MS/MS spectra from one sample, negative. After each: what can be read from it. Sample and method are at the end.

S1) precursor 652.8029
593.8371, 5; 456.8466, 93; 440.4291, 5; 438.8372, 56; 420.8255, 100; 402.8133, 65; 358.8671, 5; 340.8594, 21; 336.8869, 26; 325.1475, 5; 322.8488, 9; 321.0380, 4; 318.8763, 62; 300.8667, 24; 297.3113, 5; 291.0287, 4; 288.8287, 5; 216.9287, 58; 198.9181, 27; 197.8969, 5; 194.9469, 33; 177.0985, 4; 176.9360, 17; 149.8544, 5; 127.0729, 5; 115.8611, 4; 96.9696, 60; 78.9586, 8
Likely inorganic or metal-containing ion.

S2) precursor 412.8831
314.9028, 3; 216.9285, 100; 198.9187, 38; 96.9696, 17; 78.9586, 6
Likely inorganic or metal-containing ion.

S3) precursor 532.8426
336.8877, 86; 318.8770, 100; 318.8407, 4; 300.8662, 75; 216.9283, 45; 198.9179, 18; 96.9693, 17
Likely inorganic or metal-containing ion.

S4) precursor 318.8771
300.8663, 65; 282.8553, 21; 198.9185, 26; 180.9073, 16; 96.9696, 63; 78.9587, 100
Likely inorganic or metal-containing ion.

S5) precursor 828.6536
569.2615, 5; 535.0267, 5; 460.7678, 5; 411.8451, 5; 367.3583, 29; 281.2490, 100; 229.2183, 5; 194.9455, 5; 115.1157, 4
Probably PE 42:1, C47H92NO8P, as [M-H]-.

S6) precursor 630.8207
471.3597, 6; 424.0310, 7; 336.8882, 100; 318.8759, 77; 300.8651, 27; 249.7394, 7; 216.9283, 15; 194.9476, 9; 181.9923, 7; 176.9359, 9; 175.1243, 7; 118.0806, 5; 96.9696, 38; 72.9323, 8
Likely inorganic or metal-containing ion.

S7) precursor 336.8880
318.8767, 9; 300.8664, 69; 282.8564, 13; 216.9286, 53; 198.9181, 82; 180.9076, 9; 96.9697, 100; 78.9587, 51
Likely inorganic or metal-containing ion.

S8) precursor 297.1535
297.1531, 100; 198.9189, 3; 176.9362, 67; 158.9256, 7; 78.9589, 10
Likely inorganic or metal-containing ion.

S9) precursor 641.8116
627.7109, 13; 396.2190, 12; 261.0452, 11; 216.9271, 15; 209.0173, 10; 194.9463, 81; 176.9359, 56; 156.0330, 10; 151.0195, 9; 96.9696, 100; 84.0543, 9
Likely inorganic or metal-containing ion.

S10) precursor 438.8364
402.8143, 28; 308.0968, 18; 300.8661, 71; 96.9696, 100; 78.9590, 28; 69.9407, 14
Likely inorganic or metal-containing ion.

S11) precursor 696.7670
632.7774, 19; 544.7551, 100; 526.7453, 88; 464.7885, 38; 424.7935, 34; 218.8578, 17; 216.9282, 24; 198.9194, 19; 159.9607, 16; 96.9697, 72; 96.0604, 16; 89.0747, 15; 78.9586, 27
Likely inorganic or metal-containing ion.

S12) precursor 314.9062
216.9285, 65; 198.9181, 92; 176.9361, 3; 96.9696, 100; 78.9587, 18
Likely inorganic or metal-containing ion.

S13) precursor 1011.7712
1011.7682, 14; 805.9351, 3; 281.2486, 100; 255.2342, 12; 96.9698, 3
Ion C58H108O11P-, likely [M-H]- of C58H109O11P; structure open.
Chance of each structure for C58H109O11P [M-H]-: CCCCCCCCC=CCCCCCCCC(=O)OCC(COP(=O)(O)OCC(CO)OC(=O)CCCCCCCCCCCCCCC)OC(=O)CCCCCCCC=CCCCCCCCC: 0.14; CCCCCCCCC=CCCCCCCCC(=O)OCC(COP(=O)(O)OCC(O)COC(=O)CCCCCCCCCCCCCCC)OC(=O)CCCCCCCC=CCCCCCCCC: 0.11; CCCCCCCCC=CCCCCCCCC(=O)OC(CO)COP(=O)(O)OCC(COC(=O)CCCCCCCCCCCCCCC)OC(=O)CCCCCCCC=CCCCCCCCC: 0.05; something else: 0.70

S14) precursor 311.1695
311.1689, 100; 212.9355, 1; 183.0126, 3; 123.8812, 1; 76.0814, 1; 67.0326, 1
Tentatively C11-LAS, CCCCCCC(CCCC)c1ccc(S(=O)(=O)O)cc1 or a related isomer (C17H28O3S, [M-H]-). Class: Benzene and substituted derivatives.
Chance of each structure for C17H28O3S [M-H]-: C11-LAS, CCCCCCC(CCCC)c1ccc(S(=O)(=O)O)cc1: 0.24; 4-undecan-3-ylbenzenesulfonic acid, CCCCCCCCC(CC)c1ccc(S(=O)(=O)O)cc1: 0.08; 4-undecylbenzenesulfonic acid, CCCCCCCCCCCc1ccc(S(=O)(=O)O)cc1: 0.06; something else: 0.62

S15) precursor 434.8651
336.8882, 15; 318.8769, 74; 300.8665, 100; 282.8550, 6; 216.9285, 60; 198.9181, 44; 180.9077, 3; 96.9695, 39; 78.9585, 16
Likely inorganic or metal-containing ion.

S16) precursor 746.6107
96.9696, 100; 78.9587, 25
A weak lead: PC O-34:0, C42H86NO7P, [M-H]-.

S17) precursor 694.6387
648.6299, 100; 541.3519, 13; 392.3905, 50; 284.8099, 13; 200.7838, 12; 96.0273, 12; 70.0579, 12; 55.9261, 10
Neutral losses: CH2O2 to 648.6299. Ion C43H84NO5-, likely [M+HCOO]- of C42H83NO3; structure open.

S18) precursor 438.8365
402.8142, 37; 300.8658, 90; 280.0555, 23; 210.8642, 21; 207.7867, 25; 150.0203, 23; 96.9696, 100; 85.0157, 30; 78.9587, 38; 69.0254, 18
Likely inorganic or metal-containing ion.

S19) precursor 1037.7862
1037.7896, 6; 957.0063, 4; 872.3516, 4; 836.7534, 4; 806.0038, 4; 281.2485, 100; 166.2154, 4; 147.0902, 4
Best ion formula, uncertain: C67H105O8-.

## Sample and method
Organism: Homo sapiens
Acquired on: Thermo Q Exactive Orbitrap
Study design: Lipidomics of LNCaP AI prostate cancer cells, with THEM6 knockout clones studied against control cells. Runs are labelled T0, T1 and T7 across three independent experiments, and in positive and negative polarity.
Method: negative polarity, reversed-phase C18
Strain: LNCaP AI
Extract: butanol-methanol (1:1)
Material: LNCaP AI cells
Run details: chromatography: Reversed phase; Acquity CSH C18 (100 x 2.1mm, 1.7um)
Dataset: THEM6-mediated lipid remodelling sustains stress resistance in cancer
